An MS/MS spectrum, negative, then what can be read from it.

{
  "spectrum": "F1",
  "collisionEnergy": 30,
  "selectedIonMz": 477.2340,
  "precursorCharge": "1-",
  "data": [[59.0138, 100, "C2H3O2-"], [61.9883, 46], [217.0030, 30], [97.0658, 30, "C6H9O-"], [57.0346, 25, "C3H5O-"], [113.0607, 22, "C6H9O2-"], [87.0086, 19, "C3H3O3-"], [99.0450, 18, "C5H7O2-"], [73.0292, 14, "C3H5O2-"], [100.9335, 13], [95.0503, 10, "C6H7O-"], [158.9755, 9], [112.9857, 9], [71.0138, 5, "C3H3O2-"]]
}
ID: Tentative composition C22H37O11-. (p = 0.72) The spectrum may be mixed. Retention 29.8 min.

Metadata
Organism: Caenorhabditis elegans
MS platform: Thermo Orbitrap ID-X Tribrid
Sample: genotype: wild type; method: negative mode lipidomics, C18; time: day 1 adult; material: whole worms (day 1 adults); medium: NGM plates with OP50, 51 mM NaCl; chromatography: Reversed phase; Thermo Accucore Vanquish C18+ UHPLC (100 x 2.1mm, 1.5um)
Data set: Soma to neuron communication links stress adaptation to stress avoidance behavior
